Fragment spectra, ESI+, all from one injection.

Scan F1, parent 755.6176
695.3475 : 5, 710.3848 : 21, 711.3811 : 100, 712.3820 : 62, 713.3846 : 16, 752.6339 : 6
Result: Best ion formula, uncertain: C43H83N2O8+. Another ion of the same compound would help confirm this. Some main peaks are unassigned, so the spectrum may be mixed. RT 777 s.

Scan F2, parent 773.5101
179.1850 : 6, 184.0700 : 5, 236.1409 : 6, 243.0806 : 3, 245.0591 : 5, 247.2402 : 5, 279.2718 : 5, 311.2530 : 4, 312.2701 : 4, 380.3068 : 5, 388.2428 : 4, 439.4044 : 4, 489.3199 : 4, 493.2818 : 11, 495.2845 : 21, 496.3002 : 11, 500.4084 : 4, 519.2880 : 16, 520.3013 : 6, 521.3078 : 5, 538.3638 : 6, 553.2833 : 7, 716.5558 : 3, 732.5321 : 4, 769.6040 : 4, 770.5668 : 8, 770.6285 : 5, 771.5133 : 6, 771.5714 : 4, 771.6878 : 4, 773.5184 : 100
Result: Likely siloxane background ion. A better scan would help confirm this. (p = 0.83). RT 745 s.

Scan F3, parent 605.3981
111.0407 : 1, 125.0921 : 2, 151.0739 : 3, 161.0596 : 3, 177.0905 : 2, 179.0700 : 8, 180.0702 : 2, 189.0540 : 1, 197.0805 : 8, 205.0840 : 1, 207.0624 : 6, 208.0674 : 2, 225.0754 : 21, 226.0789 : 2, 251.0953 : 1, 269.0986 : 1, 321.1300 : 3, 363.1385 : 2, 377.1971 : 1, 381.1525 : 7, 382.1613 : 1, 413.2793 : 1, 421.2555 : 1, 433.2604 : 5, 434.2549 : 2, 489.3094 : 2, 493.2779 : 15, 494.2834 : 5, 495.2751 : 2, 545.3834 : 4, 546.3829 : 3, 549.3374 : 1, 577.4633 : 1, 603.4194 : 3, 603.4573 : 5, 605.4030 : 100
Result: Likely formula C33H58O8 ([M+Na]+, ion C33H58NaO8+). (p = 0.77). RT 720 s.
Fragment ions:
111.0407 C4H8NaO2+
125.0921 C6H14NaO+
161.0596 C10H9O2+
207.0624 C9H12NaO4+
363.1385 C17H24NaO7+
377.1971 C19H30NaO6+
381.1525 C17H26NaO8+
433.2604 C23H38NaO6+ (C10H20O2 lost)
493.2779 C25H42NaO8+ (C8H16 lost)
549.3374 C29H50NaO8+ (C4H8 lost)
605.4030 precursor

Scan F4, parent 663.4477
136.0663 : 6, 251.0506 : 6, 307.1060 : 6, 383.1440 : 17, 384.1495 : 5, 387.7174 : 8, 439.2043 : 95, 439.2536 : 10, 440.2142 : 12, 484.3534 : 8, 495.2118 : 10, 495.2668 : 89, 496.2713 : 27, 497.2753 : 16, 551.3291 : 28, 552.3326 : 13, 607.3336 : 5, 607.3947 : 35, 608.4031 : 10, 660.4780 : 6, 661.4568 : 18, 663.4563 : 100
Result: [M+H]+ of C42H63O4P, probably Tris(2,4-di-tert-butylphenyl)phosphate, CC(C)(C)c1ccc(OP(=O)(Oc2ccc(C(C)(C)C)cc2C(C)(C)C)Oc2ccc(C(C)(C)C)cc2C(C)(C)C)c(C(C)(C)C)c1. Likely class: Organic phosphoric acids and derivatives. (p = 0.80). RT 842 s.
Structure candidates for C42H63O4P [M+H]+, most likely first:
0.80 Tris(2,4-di-tert-butylphenyl)phosphate, CC(C)(C)c1ccc(OP(=O)(Oc2ccc(C(C)(C)C)cc2C(C)(C)C)Oc2ccc(C(C)(C)C)cc2C(C)(C)C)c(C(C)(C)C)c1
0.20 other
Fragment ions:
307.1060 C16H20O4P+
383.1440 C22H24O4P+
439.2043 C26H32O4P+
495.2668 C30H40O4P+ (C12H24 lost)
551.3291 C34H48O4P+ (C8H16 lost)
607.3947 C38H56O4P+ (C4H8 lost)
663.4563 precursor

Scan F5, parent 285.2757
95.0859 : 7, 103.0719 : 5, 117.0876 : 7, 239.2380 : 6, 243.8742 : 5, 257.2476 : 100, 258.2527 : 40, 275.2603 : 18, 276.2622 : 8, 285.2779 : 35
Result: [M+H]+ of C18H36O2; probably ethyl hexadecanoate, CCCCCCCCCCCCCCCC(=O)OCC or a near isomer. Likely class: Fatty Acyls. (p = 0.73). RT 722 s.
Structure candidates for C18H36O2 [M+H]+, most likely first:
0.73 ethyl hexadecanoate, CCCCCCCCCCCCCCCC(=O)OCC
0.27 other
Fragment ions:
95.0859 C7H11+ (C11H26O2 lost)
239.2380 C16H31O+ (C2H6O lost)
257.2476 C16H33O2+ (C2H4 lost)
285.2779 precursor

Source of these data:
Organism or sample type: Cyanobacteria
Mass spectrometer: maXis
Preparation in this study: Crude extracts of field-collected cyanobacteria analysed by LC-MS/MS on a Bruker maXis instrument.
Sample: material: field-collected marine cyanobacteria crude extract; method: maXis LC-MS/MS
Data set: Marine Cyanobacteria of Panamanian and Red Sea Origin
